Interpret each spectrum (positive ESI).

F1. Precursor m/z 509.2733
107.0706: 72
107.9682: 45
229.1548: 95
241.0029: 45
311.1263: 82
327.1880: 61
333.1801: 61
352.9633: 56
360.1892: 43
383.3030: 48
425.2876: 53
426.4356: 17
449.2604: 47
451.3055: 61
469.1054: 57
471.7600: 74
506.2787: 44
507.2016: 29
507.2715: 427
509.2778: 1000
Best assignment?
Best ion formula, uncertain: C29H43NaO4P+. This ion alone may not settle the call. Elutes at 6.9 min.

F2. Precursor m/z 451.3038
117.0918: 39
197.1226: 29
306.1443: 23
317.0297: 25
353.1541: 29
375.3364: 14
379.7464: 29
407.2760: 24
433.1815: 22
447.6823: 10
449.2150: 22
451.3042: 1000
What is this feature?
Best ion formula, uncertain: C24H44NaO6+. This ion alone may not settle the call. Elutes at 7.0 min.

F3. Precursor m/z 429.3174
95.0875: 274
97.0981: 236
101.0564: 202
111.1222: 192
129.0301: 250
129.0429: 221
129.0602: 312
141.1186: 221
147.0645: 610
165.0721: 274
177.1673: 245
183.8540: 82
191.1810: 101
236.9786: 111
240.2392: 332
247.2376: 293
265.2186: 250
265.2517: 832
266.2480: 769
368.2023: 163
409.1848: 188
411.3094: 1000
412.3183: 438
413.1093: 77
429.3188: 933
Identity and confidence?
Best ion formula, uncertain: C24H45O6+. A better scan would help confirm this. Elutes at 7.0 min.

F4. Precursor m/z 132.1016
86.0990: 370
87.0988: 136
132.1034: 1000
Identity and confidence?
Best ion formula, uncertain: C6H14NO2+. A better scan would help confirm this. Elutes at 7.1 min.

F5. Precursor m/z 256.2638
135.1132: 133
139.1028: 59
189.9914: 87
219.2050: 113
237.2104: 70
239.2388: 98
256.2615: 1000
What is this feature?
Best ion formula, uncertain: C16H34NO+. A better scan would help confirm this. Elutes at 7.1 min.

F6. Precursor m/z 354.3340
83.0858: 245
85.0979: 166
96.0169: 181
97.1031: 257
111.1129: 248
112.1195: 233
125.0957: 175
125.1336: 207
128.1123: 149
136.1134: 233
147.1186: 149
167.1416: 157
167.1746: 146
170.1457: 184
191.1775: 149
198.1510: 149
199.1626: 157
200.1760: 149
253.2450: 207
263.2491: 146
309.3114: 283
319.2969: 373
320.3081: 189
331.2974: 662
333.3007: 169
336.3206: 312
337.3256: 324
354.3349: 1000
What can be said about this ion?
Best ion formula, uncertain: C22H44NO2+. A better scan would help confirm this. Much of the strong signal is not assigned to this ion. Elutes at 7.4 min.

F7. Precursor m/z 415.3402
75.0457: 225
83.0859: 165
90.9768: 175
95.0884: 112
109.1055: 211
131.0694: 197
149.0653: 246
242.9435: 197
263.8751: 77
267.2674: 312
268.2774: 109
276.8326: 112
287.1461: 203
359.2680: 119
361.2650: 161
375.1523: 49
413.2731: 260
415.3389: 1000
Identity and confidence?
Best ion formula, uncertain: C24H47O5+. This ion alone may not settle the call. Elutes at 7.5 min.

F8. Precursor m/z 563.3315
176.9915: 364 (C3H7NaO5P+)
195.0019: 536 (C3H9NaO6P+)
232.9977: 72
233.1159: 111
251.0118: 122
276.9966: 121
301.1895: 54
369.3166: 58
369.3417: 72
370.2901: 74
375.1781: 63 (C14H32O9P+)
388.6947: 54
471.2758: 117 (C21H44O9P+ (C5H9Na lost))
528.3826: 148
545.3026: 43
560.4022: 91
561.3240: 249
561.4167: 37
561.4581: 93
563.3304: 1000 (precursor)
Identity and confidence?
Tentatively the lipid LPG 20:0 (C26H53O9P, [M+Na]+). This ion alone may not settle the call. Confidence 0.54. Elutes at 7.6 min.

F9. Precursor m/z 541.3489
97.1025: 53 (C7H13+)
98.1069: 52
99.1158: 54 (C7H15+)
111.1181: 142 (C8H15+)
125.1359: 91
127.1447: 62
139.1412: 45
155.0142: 46
167.1696: 49
179.1814: 49
213.1568: 47
247.0528: 77
257.2492: 168 (C16H33O2+)
269.2815: 97 (C18H37O+)
285.8149: 60
298.2748: 49
313.2992: 51
369.2757: 62 (C18H42O5P+)
369.3347: 1000 (C23H45O3+)
370.3115: 72
370.3401: 158
505.2946: 62
505.3326: 114
507.4994: 70
523.3311: 48
539.2797: 52
539.3854: 62
541.3521: 88 (precursor)
What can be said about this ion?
Tentatively the lipid LPG 20:0 (C26H53O9P, [M+H]+). Confidence 0.60. Elutes at 7.7 min.

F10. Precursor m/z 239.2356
79.0512: 91
81.0704: 120 (C6H9+)
83.0863: 266 (C6H11+)
84.0729: 72
85.0883: 157
85.1018: 467 (C6H13+)
95.0367: 96
95.0851: 991 (C7H11+)
96.0898: 161
97.0999: 311 (C7H13+)
98.1090: 70
99.0803: 157 (C6H11O+)
99.1153: 131 (C7H15+)
109.0755: 71
109.1032: 1000
110.1084: 135
111.1149: 187 (C8H15+)
113.1228: 100
123.1049: 143
123.1164: 158 (C9H15+)
125.1347: 174
127.1431: 76
137.1117: 76
137.1321: 104 (C10H17+)
165.1623: 122 (C12H21+ (C4H10O lost))
191.9202: 96
221.2272: 181 (C16H29+ (H2O lost))
239.2341: 286 (precursor)
Which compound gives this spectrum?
Ion formula C16H31O+; adduct and structure open. Possibly formed in the source. Confidence 1.00. Elutes at 7.7 min.

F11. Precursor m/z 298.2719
83.0900: 105
95.0888: 112
96.0923: 137
97.0988: 146
123.1189: 149
175.0570: 139
185.1228: 93
187.1701: 100 (C11H23O2+)
209.1910: 124 (C14H25O+ (C4H11NO lost))
221.2276: 132 (C16H29+ (C2H7NO2 lost))
223.2578: 183
239.2383: 322 (C16H31O+ (C2H5NO lost))
240.2197: 127
240.2379: 161
257.1488: 120
257.2078: 71
257.2467: 1000 (C16H33O2+ (C2H3N lost))
258.2387: 85
275.2631: 141
298.2728: 117 (precursor)
What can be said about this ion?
Best ion formula, uncertain: C18H36NO2+. Confidence 0.80. Elutes at 7.7 min.

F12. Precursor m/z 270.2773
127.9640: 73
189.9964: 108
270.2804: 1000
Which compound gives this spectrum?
Best ion formula, uncertain: C17H36NO+. A better scan would help confirm this. Elutes at 7.8 min.

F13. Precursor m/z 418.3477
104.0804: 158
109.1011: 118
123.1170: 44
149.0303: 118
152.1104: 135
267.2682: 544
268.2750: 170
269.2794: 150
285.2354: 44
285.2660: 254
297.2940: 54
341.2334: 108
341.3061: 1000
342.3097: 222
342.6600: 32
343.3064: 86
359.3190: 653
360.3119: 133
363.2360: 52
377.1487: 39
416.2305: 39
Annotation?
Ranked ion formulas (unconfirmed): C23H48NO5+ (score 0.10, explains 68%). Low-mass fragments fit 104.0804 C3H10N3O+. Elutes at 7.9 min.

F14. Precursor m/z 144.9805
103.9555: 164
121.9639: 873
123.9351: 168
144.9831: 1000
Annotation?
Likely iron adduct ion: FeC3H7NO2+. A better scan would help confirm this. Confidence 0.93. Elutes at 7.9 min.

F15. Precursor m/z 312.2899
95.0845: 91 (C7H11+)
103.0796: 166
109.0939: 98
116.0731: 130
123.0410: 130
125.0937: 114
139.1524: 98
201.1808: 148
205.2021: 189
236.2440: 75
252.1096: 41
253.2061: 59
253.2554: 310
270.2775: 141 (C17H36NO+ (C2H2O lost))
271.2631: 1000 (C17H35O2+ (C2H3N lost))
272.2714: 221
276.2796: 43
289.2514: 105
293.2855: 89
Which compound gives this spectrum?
Best ion formula, uncertain: C19H38NO2+. Confidence 0.76. Elutes at 8.0 min.

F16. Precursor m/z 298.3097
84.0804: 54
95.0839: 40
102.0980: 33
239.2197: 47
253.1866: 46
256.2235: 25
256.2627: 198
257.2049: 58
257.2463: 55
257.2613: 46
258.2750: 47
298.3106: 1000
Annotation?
C19H40NO+; most likely C19H39NO as [M+H]+. No structure assigned. Elutes at 8.0 min.

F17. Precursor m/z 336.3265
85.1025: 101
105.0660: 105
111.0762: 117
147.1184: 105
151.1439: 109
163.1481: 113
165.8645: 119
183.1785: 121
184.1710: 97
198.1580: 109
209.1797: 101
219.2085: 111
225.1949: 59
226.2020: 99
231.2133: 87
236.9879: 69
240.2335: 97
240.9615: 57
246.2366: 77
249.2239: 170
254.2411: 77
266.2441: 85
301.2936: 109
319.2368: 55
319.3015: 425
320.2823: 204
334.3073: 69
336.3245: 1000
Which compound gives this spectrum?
Best ion formula, uncertain: C22H42NO+. A better scan would help confirm this. Elutes at 8.0 min.

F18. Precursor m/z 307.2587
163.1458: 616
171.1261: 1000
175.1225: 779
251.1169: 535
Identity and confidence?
Best ion formula, uncertain: C18H36NaO2+. This ion alone may not settle the call. Elutes at 8.2 min.

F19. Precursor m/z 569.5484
85.1029: 64 (C6H13+)
95.0846: 191 (C7H11+)
97.1022: 162 (C7H13+)
109.0927: 64
123.1195: 170
126.1375: 68
127.1515: 69
137.0967: 61 (C9H13O+)
137.1283: 80
145.1114: 52
163.1398: 43
171.1143: 62
184.8928: 51
267.1787: 59
267.2657: 896 (C18H35O+)
268.2066: 51
268.2347: 64
268.2671: 312
283.2939: 48
285.1748: 55
285.2381: 121
285.2777: 1000 (C18H37O2+)
286.2860: 224
287.2766: 58
298.1283: 48
304.2962: 86
530.0089: 83
565.0135: 48
Annotation?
Best ion formula, uncertain: C36H73O4+. A better scan would help confirm this. Confidence 0.81. Elutes at 8.2 min.

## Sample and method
Organism: Staphylococcus epidermidis
Acquired on: maXis
Study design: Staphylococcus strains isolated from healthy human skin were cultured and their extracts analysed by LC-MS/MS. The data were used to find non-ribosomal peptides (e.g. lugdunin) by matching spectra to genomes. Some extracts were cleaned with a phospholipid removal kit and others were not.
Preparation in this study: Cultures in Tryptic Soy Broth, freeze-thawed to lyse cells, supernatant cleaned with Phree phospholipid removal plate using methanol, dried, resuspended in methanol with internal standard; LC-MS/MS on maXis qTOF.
Setting: healthy human skin isolate
Extract: methanol
Medium: Tryptic Soy Broth
Material: bacterial culture supernatant extract
Title: Staphylococcus healthy skin isolates
